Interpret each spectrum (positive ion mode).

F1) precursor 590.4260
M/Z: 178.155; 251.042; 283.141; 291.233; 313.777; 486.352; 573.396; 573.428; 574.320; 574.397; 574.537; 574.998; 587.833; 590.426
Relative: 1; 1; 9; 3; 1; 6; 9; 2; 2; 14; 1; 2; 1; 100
Tentative composition C31H60NO9+. This scan alone may not settle the call. Confidence 0.73. It comes off at 4.7 min.
Assigned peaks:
590.426 C31H60NO9+ precursor
574.397 C30H56NO9+ loss of CH4
573.396 C31H57O9+ loss of NH3
291.233 C19H31O2+
283.141 C14H21NO5+•

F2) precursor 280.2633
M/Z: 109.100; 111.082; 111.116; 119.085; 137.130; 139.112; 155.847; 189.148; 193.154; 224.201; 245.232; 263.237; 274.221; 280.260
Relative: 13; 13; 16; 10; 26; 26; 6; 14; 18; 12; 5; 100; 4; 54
Formula candidates: C18H34NO+ (40% of fragment height). The first would be C18H33NO as [M+H]+. Assuming C18H34NO+: fragments: 263.237 C18H31O+, 224.201 C14H26NO+, 139.112 C9H15O+, 119.085 C9H11+, 111.116 C8H15+. Mass differences fit NH3 to 263.237. It comes off at 4.9 min.

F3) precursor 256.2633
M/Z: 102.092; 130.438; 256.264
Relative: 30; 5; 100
C16H34NO+; most likely C16H33NO as [M+H]+. No structure assigned. This scan alone may not settle the call. Confidence 0.75. It comes off at 5.2 min.
Structure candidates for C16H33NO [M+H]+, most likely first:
Palmitamide, CCCCCCCCCCCCCCCC(N)=O 14%
N-(2-tert-butyl-2-methylpentyl)-N-ethyl-2-methylpropanamide, CCCC(C)(CN(CC)C(=O)C(C)C)C(C)(C)C 3%
other 83%
Assigned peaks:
256.264 C16H34NO+ precursor
102.092 C5H12NO+

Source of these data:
Organism: Salinispora pacifica
Acquired on: 6520 Quadrupole Time-of-Flight LC/MS
Setting: isolation site: Puerto Vallarta
Strain: CNY_498
Extract: ethyl acetate
Time: day 12
Medium: A1 medium
Data set: Salinispora chemotyping project
Repository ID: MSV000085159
